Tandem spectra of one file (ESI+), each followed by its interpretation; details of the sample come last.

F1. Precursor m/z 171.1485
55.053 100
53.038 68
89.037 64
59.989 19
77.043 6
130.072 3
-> C9H19N2O+; most likely C9H18N2O as [M+H]+. No structure assigned. Eluted at 1.6 min.
Peak assignments: 53.038 = C4H5+ | 55.053 = C4H7+ | 89.037 = C7H5+ (C2H14N2O lost)

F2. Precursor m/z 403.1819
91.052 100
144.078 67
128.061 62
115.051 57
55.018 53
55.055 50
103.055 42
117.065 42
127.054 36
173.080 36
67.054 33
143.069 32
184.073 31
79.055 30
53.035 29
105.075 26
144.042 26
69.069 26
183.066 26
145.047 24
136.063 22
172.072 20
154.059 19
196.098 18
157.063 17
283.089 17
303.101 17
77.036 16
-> By mass alone: 127.054 C10H7+, 79.055 C6H7+, 69.069 C5H9+, 67.054 C5H7+, 55.055 C4H7+, 55.018 C3H3O+. Eluted at 1.6 min.

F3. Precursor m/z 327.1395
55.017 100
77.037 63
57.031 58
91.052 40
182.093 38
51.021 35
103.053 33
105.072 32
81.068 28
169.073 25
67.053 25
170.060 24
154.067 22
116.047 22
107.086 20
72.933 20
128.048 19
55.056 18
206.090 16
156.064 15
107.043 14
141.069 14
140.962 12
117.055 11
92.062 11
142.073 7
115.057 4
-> By mass alone: 107.086 C8H11+, 55.017 C3H3O+. Eluted at 1.6 min.

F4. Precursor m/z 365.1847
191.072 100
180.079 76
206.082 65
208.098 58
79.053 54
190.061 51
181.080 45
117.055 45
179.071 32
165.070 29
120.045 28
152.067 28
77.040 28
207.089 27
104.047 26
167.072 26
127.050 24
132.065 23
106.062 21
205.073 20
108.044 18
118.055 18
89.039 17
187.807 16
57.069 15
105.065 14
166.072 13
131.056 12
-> C22H25N2O3+; most likely C22H24N2O3 as [M+H]+. No structure assigned. Eluted at 1.7 min.
Peak assignments: 57.069 = C4H9+ | 77.040 = C6H5+ | 79.053 = C6H7+ | 89.039 = C7H5+ | 105.065 = C3H9N2O2+ | 108.044 = C6H6NO+ | 117.055 = C5H9O3+ | 120.045 = C7H6NO+ | 127.050 = C5H7N2O2+ | 132.065 = C5H10NO3+ | 165.070 = C13H9+ | 179.071 = C10H11O3+ | 180.079 = C13H10N+ | 206.082 = C11H12NO3+ | 207.089 = C14H11N2+

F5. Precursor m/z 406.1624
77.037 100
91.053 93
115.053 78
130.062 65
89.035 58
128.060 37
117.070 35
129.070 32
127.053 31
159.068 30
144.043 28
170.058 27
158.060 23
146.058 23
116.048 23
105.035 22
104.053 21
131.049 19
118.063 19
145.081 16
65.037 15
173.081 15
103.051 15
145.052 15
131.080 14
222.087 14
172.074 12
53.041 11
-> By mass alone: 131.080 C5H11N2O2+, 117.070 C9H9+. Eluted at 1.7 min.

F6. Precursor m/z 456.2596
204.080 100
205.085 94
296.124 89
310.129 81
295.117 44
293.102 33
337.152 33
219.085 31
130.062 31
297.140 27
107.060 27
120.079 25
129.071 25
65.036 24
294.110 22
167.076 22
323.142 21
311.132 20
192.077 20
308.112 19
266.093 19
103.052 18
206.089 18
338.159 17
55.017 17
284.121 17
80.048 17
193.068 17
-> By mass alone: 55.017 C3H3O+. Eluted at 1.7 min.

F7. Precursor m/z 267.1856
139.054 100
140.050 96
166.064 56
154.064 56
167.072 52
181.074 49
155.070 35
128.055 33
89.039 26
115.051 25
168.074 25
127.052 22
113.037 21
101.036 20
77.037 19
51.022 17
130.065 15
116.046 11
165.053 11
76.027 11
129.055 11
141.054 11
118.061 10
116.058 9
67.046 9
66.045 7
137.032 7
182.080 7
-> Probably not a sample metabolite as such: calcium adduct ion, CaC14H29NO+. Eluted at 1.7 min.

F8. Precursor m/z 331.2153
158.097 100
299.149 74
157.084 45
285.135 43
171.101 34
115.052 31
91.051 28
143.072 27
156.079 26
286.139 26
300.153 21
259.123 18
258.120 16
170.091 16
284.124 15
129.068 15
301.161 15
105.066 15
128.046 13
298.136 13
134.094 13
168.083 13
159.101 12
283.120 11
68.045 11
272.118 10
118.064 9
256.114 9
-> Tentative composition C23H27N2+. A better scan would help confirm this. Some main peaks are unassigned, so the spectrum may be mixed. Eluted at 1.8 min.

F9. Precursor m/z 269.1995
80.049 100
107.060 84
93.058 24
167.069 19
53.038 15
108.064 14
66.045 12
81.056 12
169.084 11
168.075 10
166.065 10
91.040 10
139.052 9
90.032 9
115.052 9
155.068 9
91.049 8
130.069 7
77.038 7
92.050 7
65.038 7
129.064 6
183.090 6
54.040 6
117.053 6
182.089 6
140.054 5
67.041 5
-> Likely 6PPD, CC(C)CC(C)Nc1ccc(Nc2ccccc2)cc1 (C18H24N2, [M+H]+). Eluted at 1.9 min.
Peak assignments: 53.038 = C4H5+ | 65.038 = C5H5+ | 77.038 = C6H5+ phenyl | 80.049 = C5H6N+ | 90.032 = C6H4N+ | 92.050 = C6H6N+ | 107.060 = C6H7N2+ | 183.090 = C12H11N2+ (C6H14 lost)
Possible structures for C18H24N2 [M+H]+ (probability): 6PPD, CC(C)CC(C)Nc1ccc(Nc2ccccc2)cc1, p=87% | 4-N-hexan-2-yl-1-N-phenylbenzene-1,4-diamine, CCCCC(C)Nc1ccc(Nc2ccccc2)cc1, p=4% | something else, p=9%

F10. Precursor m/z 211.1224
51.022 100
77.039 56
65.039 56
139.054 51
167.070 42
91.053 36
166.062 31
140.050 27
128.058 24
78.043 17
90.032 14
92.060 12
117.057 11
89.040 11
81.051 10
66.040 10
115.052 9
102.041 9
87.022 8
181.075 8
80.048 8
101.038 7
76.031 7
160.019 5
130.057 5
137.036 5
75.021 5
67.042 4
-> C14H15N2+; most likely C14H14N2 as [M+H]+. No structure assigned. Eluted at 1.9 min.
Peak assignments: 51.022 = C4H3+ | 65.039 = C5H5+ | 77.039 = C6H5+ | 80.048 = C5H6N+ | 90.032 = C6H4N+ | 91.053 = C7H7+ | 101.038 = C8H5+ | 139.054 = C11H7+ (C3H8N2 lost) | 140.050 = C10H6N+ (C4H9N lost) | 181.075 = C12H9N2+ (C2H6 lost)
Possible structures for C14H14N2 [M+H]+ (probability): N,N-diphenylaziridin-1-amine, c1ccc(N(c2ccccc2)N2CC2)cc1, p=7% | 2-ethenyl-1,1-diphenylhydrazine, C=CNN(c1ccccc1)c1ccccc1, p=5% | something else, p=88%

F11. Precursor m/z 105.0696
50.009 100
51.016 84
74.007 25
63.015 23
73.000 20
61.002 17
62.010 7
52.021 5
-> The ion is C8H9+. Some main peaks are unassigned, so the spectrum may be mixed. Eluted at 1.9 min.

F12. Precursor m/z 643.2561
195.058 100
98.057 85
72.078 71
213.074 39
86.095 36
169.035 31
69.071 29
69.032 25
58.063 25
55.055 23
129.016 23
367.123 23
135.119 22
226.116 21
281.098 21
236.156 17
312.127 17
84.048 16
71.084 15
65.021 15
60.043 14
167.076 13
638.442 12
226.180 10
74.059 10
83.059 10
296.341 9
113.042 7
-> By mass alone: 86.095 C5H12N+, 74.059 C3H8NO+, 71.084 C5H11+, 69.071 C5H9+, 60.043 C2H6NO+, 58.063 C3H8N+, 55.055 C4H7+. Often a marker: 86.095 (leucine or isoleucine immonium); isomers are possible. Eluted at 2.0 min.

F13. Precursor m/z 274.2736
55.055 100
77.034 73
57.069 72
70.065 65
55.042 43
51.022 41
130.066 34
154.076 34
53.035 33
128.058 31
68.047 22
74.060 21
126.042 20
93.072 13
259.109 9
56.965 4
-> Tentative composition C16H36NO2+. Eluted at 2.0 min.
Peak assignments: 51.022 = C4H3+ | 55.055 = C4H7+ | 57.069 = C4H9+ | 70.065 = C4H8N+ | 74.060 = C3H8NO+
Possible structures (probability): Ethyl myristate, CCCCCCCCCCCCCC(=O)OCC as [M+NH4]+, p=30% | Butyl laurate, CCCCCCCCCCCC(=O)OCCCC as [M+NH4]+, p=8% | Octyl octanoate, CCCCCCCCOC(=O)CCCCCCC as [M+NH4]+, p=5% | Hexyl decanoate, CCCCCCCCCC(=O)OCCCCCC as [M+NH4]+, p=5% | Lauryldiethanolamine, CCCCCCCCCCCCN(CCO)CCO as [M+H]+, p=4% | something else, p=48%

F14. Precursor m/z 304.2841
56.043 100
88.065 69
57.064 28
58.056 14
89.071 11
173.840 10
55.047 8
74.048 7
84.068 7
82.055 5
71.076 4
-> Tentative composition C17H38NO3+. This ion alone may not settle the call. Some main peaks are unassigned, so the spectrum may be mixed. Eluted at 2.1 min.

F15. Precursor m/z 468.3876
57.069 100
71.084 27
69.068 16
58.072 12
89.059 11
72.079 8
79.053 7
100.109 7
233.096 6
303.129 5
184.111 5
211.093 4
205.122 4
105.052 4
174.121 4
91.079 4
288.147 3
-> [M+NH4]+ of C24H50O7; a weak lead is Hexaethylene glycol monododecyl ether, CCCCCCCCCCCCOCCOCCOCCOCCOCCOCCO or something close to it. Likely class: Organooxygen compounds. Eluted at 2.2 min.
Peak assignments: 57.069 = C4H9+ | 71.084 = C5H11+ | 79.053 = C6H7+
Possible structures for C24H50O7 [M+NH4]+ (probability): Hexaethylene glycol monododecyl ether, CCCCCCCCCCCCOCCOCCOCCOCCOCCOCCO, p=50% | something else, p=50%

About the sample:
Source: Antarctic bacteria
Mass spectrometer: Agilent QTOF
Preparation in this study: In situ ethyl acetate extraction of 7-day cultures at 15 °C, dried, resuspended in methanol; 1 µL on Zorbax C8 RRHD column, water/acetonitrile gradient, Agilent QTOF MS/MS at 20 eV.
This injection: treatment: lipopolysaccharide (LPS); medium: ISP4
Dataset: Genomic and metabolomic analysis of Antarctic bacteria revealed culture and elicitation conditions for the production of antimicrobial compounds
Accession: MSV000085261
